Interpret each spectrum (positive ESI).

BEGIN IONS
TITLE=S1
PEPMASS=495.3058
155.0094 100 C3H8O5P+
98.9834 45 H4O4P+
184.0724 12 C9H12O4+•
95.0853 9 C7H11+
173.0194 6 C3H10O6P+
229.0496 6
353.3044 5 C22H41O3+
335.2586 5
215.1732 4
354.3052 4
156.0126 3
433.2600 3
415.2499 2
109.1016 2
END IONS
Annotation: Ion C24H48O8P+, likely [M+H]+ of C24H47O8P; structure open. RT = 6.4 min

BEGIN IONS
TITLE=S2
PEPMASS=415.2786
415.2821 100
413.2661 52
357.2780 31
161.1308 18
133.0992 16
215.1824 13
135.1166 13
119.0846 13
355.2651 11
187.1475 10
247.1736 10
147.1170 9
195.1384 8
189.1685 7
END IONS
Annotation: The ion is C24H40NaO4+. RT = 4.8 min

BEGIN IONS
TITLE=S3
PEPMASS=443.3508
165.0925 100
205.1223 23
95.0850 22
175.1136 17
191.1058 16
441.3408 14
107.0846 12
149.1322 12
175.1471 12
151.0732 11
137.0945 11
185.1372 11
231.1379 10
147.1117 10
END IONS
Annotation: Low-mass fragments fit 149.1322 C11H17+, 147.1117 C6H15N2O2+, 107.0846 C8H11+, 95.0850 C7H11+. RT = 6.1 min

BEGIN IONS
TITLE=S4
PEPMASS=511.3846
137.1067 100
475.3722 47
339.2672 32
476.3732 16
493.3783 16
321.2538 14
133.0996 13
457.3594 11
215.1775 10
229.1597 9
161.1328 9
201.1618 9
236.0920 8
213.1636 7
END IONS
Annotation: Neutral losses: H2O to 493.3783. Low-mass fragments fit 137.1067 C8H13N2+. RT = 4.9 min

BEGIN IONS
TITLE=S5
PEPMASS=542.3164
483.2490 100
184.0731 85
104.1064 38 C5H14NO+
484.2525 26
146.9814 24 C2H5NaO4P+
337.2752 16 C24H35N+•
542.3206 10 C26H50NNaO7P+ (precursor)
338.2773 5
124.9994 4
86.0960 4 C5H12N+
485.2570 3
105.1080 3
185.0774 3
337.2057 3
END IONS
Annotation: The ion is C26H50NNaO7P+. RT = 5.2 min

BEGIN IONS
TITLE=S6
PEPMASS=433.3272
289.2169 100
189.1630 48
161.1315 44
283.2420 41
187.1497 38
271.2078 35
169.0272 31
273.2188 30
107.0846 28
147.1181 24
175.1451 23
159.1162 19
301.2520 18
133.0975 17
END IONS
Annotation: The ion is C27H45O4+. A better scan would help confirm this. RT = 5.9 min

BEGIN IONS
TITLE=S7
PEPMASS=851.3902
437.1922 100 C24H30NaO6+
438.1982 32
285.2420 31 C17H33O3+
426.2603 16 C23H38O7+•
408.2502 7
439.2990 6 C32H39O+
286.2498 6
437.2843 6 C23H42NaO6+
435.2688 4 C23H40NaO6+
433.2561 4
216.0679 3
439.2003 3
434.2585 3
438.2964 3
END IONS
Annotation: Tentative composition C48H60NaO12+. A better scan would help confirm this. RT = 4.5 min

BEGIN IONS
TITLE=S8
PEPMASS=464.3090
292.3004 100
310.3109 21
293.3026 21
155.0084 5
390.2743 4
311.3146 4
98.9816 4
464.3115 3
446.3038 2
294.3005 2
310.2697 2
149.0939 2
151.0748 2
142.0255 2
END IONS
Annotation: The ion is C23H47NO6P+. A better scan would help confirm this. RT = 6.3 min

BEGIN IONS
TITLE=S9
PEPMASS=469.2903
155.0105 100 C3H8O5P+
327.2879 50 C20H39O3+
98.9833 47 H4O4P+
328.2950 17
189.1643 17
205.1570 15 C14H21O+
296.3008 12
163.1480 10 C12H19+
201.1629 10 C15H21+
184.0740 9
119.0861 9 C9H11+
203.1788 8 C15H23+
177.1650 8
219.1754 8
END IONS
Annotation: Tentative composition C22H46O8P+. A better scan would help confirm this. RT = 6.0 min

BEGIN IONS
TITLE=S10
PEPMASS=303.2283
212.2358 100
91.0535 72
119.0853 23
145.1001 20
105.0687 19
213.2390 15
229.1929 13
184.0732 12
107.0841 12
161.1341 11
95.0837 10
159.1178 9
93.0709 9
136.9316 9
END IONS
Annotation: Low-mass fragments fit 91.0535 C7H7+. Possible markers: 91.0535 (benzyl or tropylium). RT = 5.8 min

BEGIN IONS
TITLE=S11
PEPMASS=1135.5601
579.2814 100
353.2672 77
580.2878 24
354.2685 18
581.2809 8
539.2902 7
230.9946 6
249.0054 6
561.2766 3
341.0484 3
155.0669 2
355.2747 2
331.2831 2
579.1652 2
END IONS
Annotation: Tentative composition C50H96NaO22S2+. Some main peaks are unassigned, so the spectrum may be mixed. RT = 5.4 min

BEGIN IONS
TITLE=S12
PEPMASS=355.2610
135.1170 100 C10H15+
215.1799 95
147.1153 77 C11H15+
133.1001 68 C10H13+
145.1012 64 C11H13+
161.1331 62
119.0848 60 C9H11+
95.0842 59 C7H11+
107.0859 57 C8H11+
337.2515 55 C24H33O+ (H2O lost)
121.0993 53
159.1160 53 C12H15+
213.1652 53
109.1003 51 C8H13+
END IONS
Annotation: Ion C24H35O2+, likely [M+H-2H2O]+ of C24H38O4; structure open. RT = 4.9 min

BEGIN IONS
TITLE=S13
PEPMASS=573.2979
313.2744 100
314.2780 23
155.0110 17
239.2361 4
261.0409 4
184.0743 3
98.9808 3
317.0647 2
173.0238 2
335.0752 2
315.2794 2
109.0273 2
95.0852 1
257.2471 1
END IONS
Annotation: Tentative composition C25H50O12P+. This ion alone may not settle the call. RT = 5.0 min

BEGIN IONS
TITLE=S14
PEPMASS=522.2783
337.2734 100 C21H37O3+
338.2739 16
141.0669 14 C4H14O3P+
264.2669 11 C18H34N+
350.2664 11 C21H36NO3+
184.0733 8 C5H15NO4P+
245.0490 7
175.1483 7 C13H19+
165.0902 7 C10H13O2+
98.9811 6
252.2685 6 C17H34N+
160.0701 6
192.0386 5
135.1171 5 C10H15+
END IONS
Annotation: Likely the lipid LPS 18:2 (C24H44NO9P, [M+H]+). RT = 4.7 min

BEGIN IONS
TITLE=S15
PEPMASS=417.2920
145.0598 100 C5H9N2O3+
106.0491 49 C3H8NO3+
266.2481 34
237.2185 29
163.0719 18
219.2095 16 C16H27+
116.0327 13
255.2105 11 C19H27+
111.0769 8
107.0854 8 C8H11+
121.1008 8 C9H13+
146.0625 8
203.1820 7
267.2508 7
END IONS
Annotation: Ion C21H41N2O6+, likely [M+H]+ of C21H40N2O6; structure open. RT = 5.3 min.
Ranked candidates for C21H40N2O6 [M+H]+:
- 0.13 CCCCCCCCCCCCCC(O)CC(=O)NCC(=O)NC(CO)C(=O)O (in silico)
- 0.07 CC(C)CCCCCCCCCCC(O)CC(=O)NCC(=O)NC(CO)C(=O)O (in silico)
- 0.80 something else

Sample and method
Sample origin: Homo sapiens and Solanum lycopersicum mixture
MS platform: maXis
Material: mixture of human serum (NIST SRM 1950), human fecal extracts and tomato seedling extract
Serum percent: 20
Extract: 70/30 methanol/water, SPE Oasis HLB
Title: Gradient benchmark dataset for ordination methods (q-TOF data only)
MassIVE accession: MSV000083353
